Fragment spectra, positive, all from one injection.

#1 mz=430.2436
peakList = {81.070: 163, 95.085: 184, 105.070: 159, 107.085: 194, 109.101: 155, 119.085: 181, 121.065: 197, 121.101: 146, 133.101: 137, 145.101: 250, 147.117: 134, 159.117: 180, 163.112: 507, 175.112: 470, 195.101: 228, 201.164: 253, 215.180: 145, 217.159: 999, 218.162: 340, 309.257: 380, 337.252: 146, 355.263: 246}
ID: Ion C21H36NO8+, likely [M+NH4]+ of C21H32O8; structure open. A better scan would help confirm this. Observed at 4.2 min.
Fragment ions: 81.070 = C6H9+ | 95.085 = C7H11+ | 105.070 = C8H9+ | 107.085 = C8H11+ | 109.101 = C8H13+ | 119.085 = C9H11+ | 121.065 = C8H9O+ | 121.101 = C9H13+ | 133.101 = C10H13+ | 145.101 = C11H13+ | 147.117 = C11H15+ | 159.117 = C12H15+ | 163.112 = C11H15O+ | 175.112 = C12H15O+ | 195.101 = C11H15O3+ | 201.164 = C15H21+ | 215.180 = C16H23+ | 217.159 = C15H21O+

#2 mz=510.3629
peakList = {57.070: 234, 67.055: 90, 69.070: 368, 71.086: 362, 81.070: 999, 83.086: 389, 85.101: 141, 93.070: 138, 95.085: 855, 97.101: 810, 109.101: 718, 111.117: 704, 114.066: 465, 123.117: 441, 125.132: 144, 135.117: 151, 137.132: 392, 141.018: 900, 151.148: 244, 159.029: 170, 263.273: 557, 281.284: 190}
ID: Tentative composition C25H52NO9+. Observed at 4.9 min.
Fragment ions: 57.070 = C4H9+ | 67.055 = C5H7+ | 69.070 = C5H9+ | 71.086 = C5H11+ | 81.070 = C6H9+ | 83.086 = C6H11+ | 85.101 = C6H13+ | 93.070 = C7H9+ | 95.085 = C7H11+ | 97.101 = C7H13+ | 109.101 = C8H13+ | 111.117 = C8H15+ | 123.117 = C9H15+ | 125.132 = C9H17+ | 135.117 = C10H15+ | 137.132 = C10H17+ | 141.018 = C6H5O4+ | 151.148 = C11H19+ | 159.029 = C6H7O5+ | 263.273 = C19H35+ | 281.284 = C19H37O+

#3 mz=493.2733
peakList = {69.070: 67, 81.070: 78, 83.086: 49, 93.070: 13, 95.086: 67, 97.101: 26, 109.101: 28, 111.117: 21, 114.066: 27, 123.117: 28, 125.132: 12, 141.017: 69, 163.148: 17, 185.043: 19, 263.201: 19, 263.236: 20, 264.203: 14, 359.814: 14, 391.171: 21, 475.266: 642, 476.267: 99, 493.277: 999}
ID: By mass alone: 95.086 C7H11+, 83.086 C6H11+, 81.070 C6H9+, 69.070 C5H9+. Observed at 5.1 min.

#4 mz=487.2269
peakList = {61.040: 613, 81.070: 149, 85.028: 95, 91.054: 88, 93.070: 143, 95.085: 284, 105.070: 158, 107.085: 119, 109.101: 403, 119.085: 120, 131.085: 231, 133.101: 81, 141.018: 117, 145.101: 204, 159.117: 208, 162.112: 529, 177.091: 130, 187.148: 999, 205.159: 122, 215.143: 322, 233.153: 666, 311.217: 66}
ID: By mass alone: 162.112 C7H16NO3+, 159.117 C12H15+, 145.101 C11H13+, 141.018 C6H5O4+, 133.101 C10H13+, 131.085 C10H11+, 119.085 C9H11+, 109.101 C8H13+, 107.085 C8H11+, 105.070 C8H9+, 95.085 C7H11+, 93.070 C7H9+, 91.054 C7H7+, 85.028 C4H5O2+, 81.070 C6H9+. Candidate ion formulas, none certain: C22H35N2O10+ (100% of fragment height). Observed at 4.0 min.

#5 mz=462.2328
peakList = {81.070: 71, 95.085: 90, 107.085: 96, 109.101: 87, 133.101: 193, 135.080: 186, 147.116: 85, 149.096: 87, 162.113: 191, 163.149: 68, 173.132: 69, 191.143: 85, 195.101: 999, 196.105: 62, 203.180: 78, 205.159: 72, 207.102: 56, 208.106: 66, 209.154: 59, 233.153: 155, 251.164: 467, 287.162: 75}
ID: Tentative composition C21H36NO10+. Observed at 4.2 min.
Fragment ions: 81.070 = C6H9+ | 95.085 = C7H11+ | 107.085 = C8H11+ | 109.101 = C8H13+ | 133.101 = C10H13+ | 135.080 = C9H11O+ | 147.116 = C11H15+ | 149.096 = C10H13O+ | 162.113 = C7H16NO3+ | 163.149 = C12H19+ | 173.132 = C13H17+ | 191.143 = C13H19O+ | 195.101 = C11H15O3+ | 203.180 = C15H23+ | 205.159 = C14H21O+ | 207.102 = C12H15O3+ | 209.154 = C13H21O2+ | 233.153 = C15H21O2+ | 251.164 = C15H23O3+

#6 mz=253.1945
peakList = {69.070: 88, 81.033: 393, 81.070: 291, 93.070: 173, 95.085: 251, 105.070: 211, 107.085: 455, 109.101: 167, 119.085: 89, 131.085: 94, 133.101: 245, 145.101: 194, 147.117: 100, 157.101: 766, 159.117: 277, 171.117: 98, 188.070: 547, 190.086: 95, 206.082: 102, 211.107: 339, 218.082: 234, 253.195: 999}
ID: Tentative composition C19H25+. Observed at 4.8 min.
Fragment ions: 69.070 = C5H9+ | 81.070 = C6H9+ | 93.070 = C7H9+ | 95.085 = C7H11+ | 105.070 = C8H9+ | 107.085 = C8H11+ | 109.101 = C8H13+ | 119.085 = C9H11+ | 131.085 = C10H11+ | 133.101 = C10H13+ | 145.101 = C11H13+ | 147.117 = C11H15+ | 157.101 = C12H13+ (loss of C7H12) | 159.117 = C12H15+ (loss of C7H10) | 171.117 = C13H15+ (loss of C6H10) | 253.195 = C19H25+ precursor

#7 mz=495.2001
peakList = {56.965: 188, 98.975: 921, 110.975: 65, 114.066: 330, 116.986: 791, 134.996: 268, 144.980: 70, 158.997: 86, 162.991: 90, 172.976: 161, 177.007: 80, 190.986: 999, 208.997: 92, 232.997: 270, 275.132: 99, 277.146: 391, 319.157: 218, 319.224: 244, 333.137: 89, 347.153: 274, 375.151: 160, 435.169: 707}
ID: By mass alone: 114.066 C4H8N3O+. Observed at 5.0 min.

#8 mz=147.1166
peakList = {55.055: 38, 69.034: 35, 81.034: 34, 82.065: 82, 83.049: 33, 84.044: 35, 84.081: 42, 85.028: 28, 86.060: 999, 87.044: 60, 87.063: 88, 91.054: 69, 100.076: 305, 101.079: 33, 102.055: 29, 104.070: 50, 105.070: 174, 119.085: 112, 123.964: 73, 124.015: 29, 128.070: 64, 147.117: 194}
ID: Tentative composition C11H15+. This spectrum alone may not be enough to confirm it. Much of the strong signal is not assigned to this ion. Observed at 4.7 min.

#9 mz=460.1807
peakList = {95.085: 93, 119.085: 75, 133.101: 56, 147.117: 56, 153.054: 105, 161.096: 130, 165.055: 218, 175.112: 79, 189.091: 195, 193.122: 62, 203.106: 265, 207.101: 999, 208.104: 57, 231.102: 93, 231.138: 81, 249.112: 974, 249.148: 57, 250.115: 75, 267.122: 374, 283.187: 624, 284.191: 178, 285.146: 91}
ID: Ion C20H30NO11+, likely [M+NH4]+ of C20H26O11; structure open. Observed at 4.2 min.
Fragment ions: 95.085 = C7H11+ | 119.085 = C9H11+ | 133.101 = C10H13+ | 147.117 = C11H15+ | 153.054 = C8H9O3+ | 161.096 = C11H13O+ | 165.055 = C9H9O3+ | 175.112 = C12H15O+ | 189.091 = C12H13O2+ | 193.122 = C12H17O2+ | 203.106 = C13H15O2+ | 207.101 = C12H15O3+ | 231.102 = C14H15O3+ | 231.138 = C15H19O2+ | 249.112 = C14H17O4+ | 249.148 = C15H21O3+ | 267.122 = C14H19O5+

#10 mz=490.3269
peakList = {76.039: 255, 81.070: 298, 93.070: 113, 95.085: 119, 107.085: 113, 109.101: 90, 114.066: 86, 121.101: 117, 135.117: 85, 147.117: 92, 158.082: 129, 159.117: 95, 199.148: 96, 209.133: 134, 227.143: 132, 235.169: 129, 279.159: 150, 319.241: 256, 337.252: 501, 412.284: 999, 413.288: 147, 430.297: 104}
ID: Tentative composition C27H44N3O5+. Observed at 4.8 min.
Fragment ions: 76.039 = C2H6NO2+ | 81.070 = C6H9+ | 93.070 = C7H9+ | 95.085 = C7H11+ | 107.085 = C8H11+ | 109.101 = C8H13+ | 114.066 = C4H8N3O+ | 121.101 = C9H13+ | 135.117 = C10H15+ | 147.117 = C11H15+ | 158.082 = C7H12NO3+ | 159.117 = C12H15+ | 199.148 = C15H19+ | 209.133 = C16H17+ | 227.143 = C16H19O+ | 235.169 = C15H23O2+ | 279.159 = C16H23O4+ | 319.241 = C24H31+ | 337.252 = C24H33O+ | 412.284 = C26H38NO3+ (loss of CH6N2O2) | 430.297 = C26H40NO4+ (loss of CH4N2O)

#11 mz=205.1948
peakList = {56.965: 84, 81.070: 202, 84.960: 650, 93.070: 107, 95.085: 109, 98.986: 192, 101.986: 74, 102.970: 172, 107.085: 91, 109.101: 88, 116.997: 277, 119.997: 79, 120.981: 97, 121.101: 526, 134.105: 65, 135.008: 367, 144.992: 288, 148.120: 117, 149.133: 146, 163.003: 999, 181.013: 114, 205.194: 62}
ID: Composition C15H25+; not identified further. Much of the strong signal is not assigned to this ion. Observed at 5.0 min.

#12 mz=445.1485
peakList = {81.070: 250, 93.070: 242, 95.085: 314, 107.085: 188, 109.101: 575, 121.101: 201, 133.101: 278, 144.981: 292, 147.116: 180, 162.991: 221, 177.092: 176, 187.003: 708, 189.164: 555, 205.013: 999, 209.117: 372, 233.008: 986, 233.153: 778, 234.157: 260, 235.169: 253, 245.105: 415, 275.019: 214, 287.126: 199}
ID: Tentative composition C23H25O9+. Observed at 4.4 min.
Fragment ions: 81.070 = C6H9+ | 93.070 = C7H9+ | 95.085 = C7H11+ | 107.085 = C8H11+ | 109.101 = C8H13+ | 121.101 = C9H13+ | 133.101 = C10H13+ | 147.116 = C11H15+ | 177.092 = C11H13O2+ | 209.117 = C12H17O3+ | 233.153 = C15H21O2+ | 275.019 = C13H7O7+

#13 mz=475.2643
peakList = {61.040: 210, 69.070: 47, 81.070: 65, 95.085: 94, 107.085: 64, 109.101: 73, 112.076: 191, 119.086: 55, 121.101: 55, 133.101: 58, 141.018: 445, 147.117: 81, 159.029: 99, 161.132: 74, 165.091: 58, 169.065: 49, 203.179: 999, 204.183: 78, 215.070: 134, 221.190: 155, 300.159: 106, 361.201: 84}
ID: Tentative composition C22H39N2O9+. This ion alone may not settle the call. Observed at 4.2 min.
Fragment ions: 69.070 = C5H9+ | 81.070 = C6H9+ | 95.085 = C7H11+ | 107.085 = C8H11+ | 109.101 = C8H13+ | 112.076 = C6H10NO+ | 119.086 = C9H11+ | 121.101 = C9H13+ | 133.101 = C10H13+ | 141.018 = C6H5O4+ | 147.117 = C11H15+ | 159.029 = C6H7O5+ | 161.132 = C12H17+ | 165.091 = C10H13O2+ | 169.065 = C12H9O+ | 203.179 = C15H23+ | 215.070 = C13H11O3+ | 221.190 = C15H25O+ | 361.201 = C21H29O5+

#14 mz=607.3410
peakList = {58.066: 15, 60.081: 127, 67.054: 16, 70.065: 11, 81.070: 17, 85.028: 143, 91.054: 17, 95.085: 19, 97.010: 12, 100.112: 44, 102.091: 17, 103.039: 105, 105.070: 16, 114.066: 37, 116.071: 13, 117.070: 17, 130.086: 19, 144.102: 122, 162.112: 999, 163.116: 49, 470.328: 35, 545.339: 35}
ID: By mass alone: 162.112 C7H16NO3+, 144.102 C7H14NO2+, 103.039 C4H7O3+, 85.028 C4H5O2+, 60.081 C3H10N+. Candidate ion formulas, none certain: C32H51N2O7S+ (96% of fragment height). Observed at 4.8 min.

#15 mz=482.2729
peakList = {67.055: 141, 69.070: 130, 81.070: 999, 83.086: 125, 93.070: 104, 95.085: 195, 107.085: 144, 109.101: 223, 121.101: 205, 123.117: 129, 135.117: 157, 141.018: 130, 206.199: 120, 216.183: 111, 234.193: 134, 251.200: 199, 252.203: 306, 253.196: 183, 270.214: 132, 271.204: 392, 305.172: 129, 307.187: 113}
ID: By mass alone: 135.117 C10H15+, 123.117 C9H15+, 121.101 C9H13+, 109.101 C8H13+, 107.085 C8H11+, 95.085 C7H11+, 93.070 C7H9+, 83.086 C6H11+, 81.070 C6H9+, 69.070 C5H9+, 67.055 C5H7+. Observed at 4.4 min.

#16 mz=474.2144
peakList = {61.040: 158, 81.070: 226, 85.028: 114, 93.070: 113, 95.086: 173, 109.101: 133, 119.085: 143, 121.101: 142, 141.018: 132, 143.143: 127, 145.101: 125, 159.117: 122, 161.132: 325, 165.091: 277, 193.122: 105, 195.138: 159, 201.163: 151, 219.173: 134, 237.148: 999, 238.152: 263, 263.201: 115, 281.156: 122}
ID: By mass alone: 161.132 C12H17+, 159.117 C12H15+, 145.101 C11H13+, 143.143 C9H19O+, 121.101 C9H13+, 119.085 C9H11+, 109.101 C8H13+, 95.086 C7H11+, 93.070 C7H9+, 85.028 C4H5O2+, 81.070 C6H9+. Observed at 4.3 min.

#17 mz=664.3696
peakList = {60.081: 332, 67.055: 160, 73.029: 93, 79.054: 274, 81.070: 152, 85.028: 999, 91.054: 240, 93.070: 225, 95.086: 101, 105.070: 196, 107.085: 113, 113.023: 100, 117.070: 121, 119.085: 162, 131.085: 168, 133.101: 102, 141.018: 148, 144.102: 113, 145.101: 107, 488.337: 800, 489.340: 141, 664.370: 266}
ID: Ion C35H54NO11+, likely [M+H]+ of C35H53NO11; structure open. Observed at 4.7 min.
Fragment ions: 60.081 = C3H10N+ | 67.055 = C5H7+ | 73.029 = C3H5O2+ | 79.054 = C6H7+ | 81.070 = C6H9+ | 85.028 = C4H5O2+ | 91.054 = C7H7+ | 93.070 = C7H9+ | 95.086 = C7H11+ | 105.070 = C8H9+ | 107.085 = C8H11+ | 113.023 = C5H5O3+ | 117.070 = C9H9+ | 119.085 = C9H11+ | 131.085 = C10H11+ | 133.101 = C10H13+ | 141.018 = C6H5O4+ | 144.102 = C7H14NO2+ | 145.101 = C11H13+ | 488.337 = C29H46NO5+ | 664.370 = C35H54NO11+ precursor

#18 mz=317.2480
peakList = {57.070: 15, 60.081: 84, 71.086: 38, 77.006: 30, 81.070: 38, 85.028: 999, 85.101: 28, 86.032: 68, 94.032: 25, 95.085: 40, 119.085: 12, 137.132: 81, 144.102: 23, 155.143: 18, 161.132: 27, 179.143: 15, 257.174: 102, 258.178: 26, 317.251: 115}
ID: By mass alone: 137.132 C10H17+, 85.028 C4H5O2+, 60.081 C3H10N+. Candidate ion formulas, none certain: C21H33O2+ (64% of fragment height). Observed at 4.4 min.

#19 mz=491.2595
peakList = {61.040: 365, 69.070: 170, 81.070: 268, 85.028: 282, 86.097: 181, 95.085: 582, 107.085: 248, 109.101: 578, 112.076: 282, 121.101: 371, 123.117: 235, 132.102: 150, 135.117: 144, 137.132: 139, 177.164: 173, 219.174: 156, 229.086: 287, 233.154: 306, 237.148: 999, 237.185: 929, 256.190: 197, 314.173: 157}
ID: Candidate ion formulas, none certain: C22H39N2O10+ (100% of fragment height). If C22H39N2O10+: main product ions: 256.190 C14H26NO3+, 237.185 C15H25O2+, 237.148 C14H21O3+, 233.154 C15H21O2+, 229.086 C14H13O3+, 219.174 C15H23O+, 177.164 C13H21+, 137.132 C10H17+, 135.117 C10H15+, 132.102 C6H14NO2+, 123.117 C9H15+, 121.101 C9H13+, 112.076 C6H10NO+, 109.101 C8H13+, 107.085 C8H11+, 95.085 C7H11+, 86.097 C5H12N+, 85.028 C4H5O2+, 81.070 C6H9+, 69.070 C5H9+. Observed at 4.3 min.

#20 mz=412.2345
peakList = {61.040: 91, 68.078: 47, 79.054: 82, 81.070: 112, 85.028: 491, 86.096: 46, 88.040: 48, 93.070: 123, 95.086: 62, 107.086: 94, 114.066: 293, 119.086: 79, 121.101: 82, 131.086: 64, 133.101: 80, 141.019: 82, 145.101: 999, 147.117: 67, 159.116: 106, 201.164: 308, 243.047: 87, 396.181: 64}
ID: By mass alone: 159.116 C12H15+, 147.117 C11H15+, 145.101 C11H13+, 141.019 C6H5O4+, 133.101 C10H13+, 131.086 C10H11+, 121.101 C9H13+, 119.086 C9H11+, 114.066 C4H8N3O+, 107.086 C8H11+, 95.086 C7H11+, 93.070 C7H9+, 85.028 C4H5O2+, 81.070 C6H9+, 79.054 C6H7+. Observed at 4.9 min.

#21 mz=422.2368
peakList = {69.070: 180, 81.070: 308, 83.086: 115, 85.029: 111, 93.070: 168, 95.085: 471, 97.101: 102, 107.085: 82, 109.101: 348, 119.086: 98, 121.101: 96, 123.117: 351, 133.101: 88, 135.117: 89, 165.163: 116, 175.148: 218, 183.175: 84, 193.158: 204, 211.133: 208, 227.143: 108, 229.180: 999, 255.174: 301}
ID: Candidate ion formulas, none certain: C19H36NO9+ (100% of fragment height). Top candidate: [M+NH4]+ of C19H32O9. If C19H36NO9+: peaks explained: 255.174 C18H23O+, 229.180 C13H25O3+, 227.143 C16H19O+, 211.133 C12H19O3+, 193.158 C13H21O+, 183.175 C12H23O+, 175.148 C13H19+, 165.163 C12H21+, 135.117 C10H15+, 133.101 C10H13+, 123.117 C9H15+, 121.101 C9H13+, 119.086 C9H11+, 109.101 C8H13+, 107.085 C8H11+, 97.101 C7H13+, 95.085 C7H11+, 93.070 C7H9+, 85.029 C4H5O2+, 83.086 C6H11+, 81.070 C6H9+, 69.070 C5H9+. Observed at 4.3 min.

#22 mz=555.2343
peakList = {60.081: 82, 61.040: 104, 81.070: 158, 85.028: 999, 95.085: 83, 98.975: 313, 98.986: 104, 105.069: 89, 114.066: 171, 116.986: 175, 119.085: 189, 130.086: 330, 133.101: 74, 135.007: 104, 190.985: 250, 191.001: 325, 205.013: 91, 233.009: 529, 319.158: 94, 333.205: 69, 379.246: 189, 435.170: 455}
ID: By mass alone: 133.101 C10H13+, 130.086 C6H12NO2+, 119.085 C9H11+, 114.066 C4H8N3O+, 105.069 C8H9+, 95.085 C7H11+, 85.028 C4H5O2+, 81.070 C6H9+, 60.081 C3H10N+. Observed at 5.1 min.

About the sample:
Organism: Homo sapiens
Mass spectrometer: Q Exactive
Study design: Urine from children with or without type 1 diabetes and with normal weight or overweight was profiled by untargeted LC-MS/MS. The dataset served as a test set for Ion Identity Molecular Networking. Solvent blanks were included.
Clinical group: no diabetes, overweight
Method: C18 RP-UHPLC, positive mode, Q Exactive
Material: urine
Study: IIN - Seed Urine Data
